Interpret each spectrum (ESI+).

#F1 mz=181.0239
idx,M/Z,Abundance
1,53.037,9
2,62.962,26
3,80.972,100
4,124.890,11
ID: Reads as inorganic or metal-containing ion. (p = 0.80). Elutes at 0.6 min.

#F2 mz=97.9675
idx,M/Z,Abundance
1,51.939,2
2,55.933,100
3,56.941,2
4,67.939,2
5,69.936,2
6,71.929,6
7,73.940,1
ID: Reads as inorganic or metal-containing ion. (p = 0.80). Elutes at 1.0 min.

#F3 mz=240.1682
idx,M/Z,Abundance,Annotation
1,54.987,3,
2,56.012,42,C2H2NO+
3,56.048,100,C3H6N+
4,57.045,11,C2H5N2+
5,58.016,2,
6,58.061,3,
7,68.047,3,
8,70.065,7,C4H8N+
9,77.035,6,
10,84.043,16,C4H6NO+
11,94.062,6,
12,96.085,3,
13,99.022,4,
ID: Ion formula probably C12H22N3O2+. This scan alone may not settle the call. (p = 0.66). Elutes at 1.1 min.

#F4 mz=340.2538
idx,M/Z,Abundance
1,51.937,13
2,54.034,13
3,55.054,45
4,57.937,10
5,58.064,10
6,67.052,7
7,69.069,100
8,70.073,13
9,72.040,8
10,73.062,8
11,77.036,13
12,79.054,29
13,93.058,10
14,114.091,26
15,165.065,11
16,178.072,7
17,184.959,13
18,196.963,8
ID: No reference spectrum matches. No formula scored well. Fragments with one fitting formula: 69.069 C5H9+, 58.064 C3H8N+, 55.054 C4H7+, 54.034 C3H4N+. Elutes at 1.2 min.

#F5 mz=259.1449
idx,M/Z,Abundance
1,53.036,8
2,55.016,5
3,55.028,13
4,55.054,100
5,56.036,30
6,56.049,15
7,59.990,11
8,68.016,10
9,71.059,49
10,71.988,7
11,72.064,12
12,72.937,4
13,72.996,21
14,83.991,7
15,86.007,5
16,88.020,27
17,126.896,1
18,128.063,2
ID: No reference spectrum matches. Ranked ion formulas (unconfirmed): C15H19N2O2+, score 0.13; C12H23N2O2S+, score 0.09. Fragments with one fitting formula: 71.059 C3H7N2+, 56.049 C3H6N+, 55.054 C4H7+, 55.028 C2H3N2+. Elutes at 1.2 min.

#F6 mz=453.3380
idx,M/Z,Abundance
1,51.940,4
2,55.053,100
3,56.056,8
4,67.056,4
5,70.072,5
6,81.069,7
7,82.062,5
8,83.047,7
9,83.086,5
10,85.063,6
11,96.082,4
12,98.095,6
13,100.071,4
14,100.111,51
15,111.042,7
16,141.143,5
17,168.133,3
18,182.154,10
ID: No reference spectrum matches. No formula scored well. Fragments with one fitting formula: 100.111 C6H14N+, 98.095 C6H12N+, 83.086 C6H11+, 55.053 C4H7+. Elutes at 1.3 min.

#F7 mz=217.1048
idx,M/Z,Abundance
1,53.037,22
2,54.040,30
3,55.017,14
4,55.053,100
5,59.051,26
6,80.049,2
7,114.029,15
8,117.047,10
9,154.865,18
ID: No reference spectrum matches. No formula scored well. Losses from the precursor: C6H10O5 to 55.053. Fragments with one fitting formula: 59.051 C3H7O+, 55.053 C4H7+, 55.017 C3H3O+. Elutes at 1.4 min.

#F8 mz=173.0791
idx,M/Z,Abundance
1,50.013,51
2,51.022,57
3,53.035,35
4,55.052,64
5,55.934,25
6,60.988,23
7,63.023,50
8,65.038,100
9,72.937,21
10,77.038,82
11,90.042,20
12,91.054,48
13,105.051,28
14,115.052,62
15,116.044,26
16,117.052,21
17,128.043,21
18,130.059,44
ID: Ion formula probably C8H13O4+. This scan alone may not settle the call. Much of the strong signal is not assigned to this ion. Elutes at 1.4 min.

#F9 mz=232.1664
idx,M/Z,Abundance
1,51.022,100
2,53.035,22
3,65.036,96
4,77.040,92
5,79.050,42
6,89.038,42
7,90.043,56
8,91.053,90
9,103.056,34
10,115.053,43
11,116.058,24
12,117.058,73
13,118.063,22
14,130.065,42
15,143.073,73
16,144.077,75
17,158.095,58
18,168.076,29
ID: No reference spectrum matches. No formula scored well. Elutes at 1.4 min.

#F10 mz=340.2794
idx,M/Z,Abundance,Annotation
1,55.058,9,
2,57.068,100,
3,58.066,27,C3H8N+
4,67.052,54,
5,69.069,6,C5H9+
6,70.064,5,C4H8N+
7,81.069,24,
8,95.082,16,
9,198.123,15,
10,295.112,11,
ID: Ion formula probably C18H39NNaO3+. Another ion of the same compound would help confirm this. (p = 0.76). Elutes at 2.0 min.

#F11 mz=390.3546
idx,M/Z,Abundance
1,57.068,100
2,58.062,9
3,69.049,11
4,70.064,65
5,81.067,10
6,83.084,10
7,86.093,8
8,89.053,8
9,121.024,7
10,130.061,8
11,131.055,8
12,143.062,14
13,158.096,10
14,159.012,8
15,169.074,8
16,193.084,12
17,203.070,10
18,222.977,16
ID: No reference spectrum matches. Ranked ion formulas (unconfirmed): C22H48NO4+, score 0.29. Fragments with one fitting formula: 158.096 C11H12N+, 83.084 C6H11+, 70.064 C4H8N+, 57.068 C4H9+. Often a marker: 70.064 (proline immonium); isomers are possible. Elutes at 2.3 min.

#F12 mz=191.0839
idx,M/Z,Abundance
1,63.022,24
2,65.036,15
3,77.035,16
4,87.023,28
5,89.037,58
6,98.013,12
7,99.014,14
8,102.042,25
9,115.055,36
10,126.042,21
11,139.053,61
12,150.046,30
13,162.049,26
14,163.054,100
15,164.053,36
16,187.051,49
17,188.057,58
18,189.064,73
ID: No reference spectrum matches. No formula scored well. Losses from the precursor: C2H4 to 163.054. Fragments with one fitting formula: 115.055 C9H7+. Elutes at 2.4 min.

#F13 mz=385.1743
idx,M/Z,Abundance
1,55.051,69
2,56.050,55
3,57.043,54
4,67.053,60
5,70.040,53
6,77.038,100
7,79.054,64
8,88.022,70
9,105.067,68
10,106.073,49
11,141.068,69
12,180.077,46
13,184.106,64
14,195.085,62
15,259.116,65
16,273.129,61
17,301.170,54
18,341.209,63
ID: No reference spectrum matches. No formula scored well. Fragments with one fitting formula: 79.054 C6H7+, 77.038 C6H5+, 57.043 C2H5N2+, 56.050 C3H6N+. Elutes at 2.5 min.

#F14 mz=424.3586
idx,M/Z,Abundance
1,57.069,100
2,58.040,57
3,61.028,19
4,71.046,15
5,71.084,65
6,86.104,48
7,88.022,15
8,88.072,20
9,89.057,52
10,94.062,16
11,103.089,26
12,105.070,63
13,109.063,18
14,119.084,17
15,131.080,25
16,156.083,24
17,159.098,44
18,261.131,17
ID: The ion is C22H50NO6+. This scan alone may not settle the call. Elutes at 2.6 min.

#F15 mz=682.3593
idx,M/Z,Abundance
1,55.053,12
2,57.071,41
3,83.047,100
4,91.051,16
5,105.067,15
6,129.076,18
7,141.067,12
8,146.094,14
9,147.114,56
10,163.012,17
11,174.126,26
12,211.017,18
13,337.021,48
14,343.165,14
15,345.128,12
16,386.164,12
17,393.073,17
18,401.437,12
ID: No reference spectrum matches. No formula scored well. Fragments with one fitting formula: 57.071 C4H9+, 55.053 C4H7+. Elutes at 2.9 min.

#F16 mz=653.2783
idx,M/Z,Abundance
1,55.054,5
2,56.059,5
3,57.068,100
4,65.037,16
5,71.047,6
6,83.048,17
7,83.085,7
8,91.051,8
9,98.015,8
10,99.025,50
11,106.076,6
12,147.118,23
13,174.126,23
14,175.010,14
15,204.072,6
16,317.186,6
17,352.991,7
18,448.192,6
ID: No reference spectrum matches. No formula scored well. Fragments with one fitting formula: 83.085 C6H11+, 57.068 C4H9+, 55.054 C4H7+. Elutes at 3.0 min.

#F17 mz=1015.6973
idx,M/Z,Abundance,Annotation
1,67.053,10,
2,81.068,17,
3,85.099,10,
4,91.052,10,
5,109.102,9,C8H13+
6,113.095,9,C7H13O+
7,121.097,17,
8,139.110,12,
9,277.213,11,
10,335.211,53,
11,353.225,64,
12,393.251,11,
13,685.455,33,C37H65O11+
14,686.457,26,
15,703.465,100,
16,704.471,59,
17,705.477,12,
18,1015.690,37,precursor
ID: Ion formula probably C57H100NaO13+. Elutes at 3.2 min.

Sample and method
Organism: Antarctic bacteria
Mass spectrometer: Agilent QTOF
Study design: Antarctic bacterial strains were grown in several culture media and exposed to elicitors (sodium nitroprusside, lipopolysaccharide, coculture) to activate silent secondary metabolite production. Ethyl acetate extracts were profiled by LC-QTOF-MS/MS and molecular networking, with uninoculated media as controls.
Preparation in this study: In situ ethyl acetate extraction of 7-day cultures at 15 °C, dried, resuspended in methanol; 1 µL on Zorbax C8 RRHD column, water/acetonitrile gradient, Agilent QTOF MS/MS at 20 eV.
Medium: ES
Data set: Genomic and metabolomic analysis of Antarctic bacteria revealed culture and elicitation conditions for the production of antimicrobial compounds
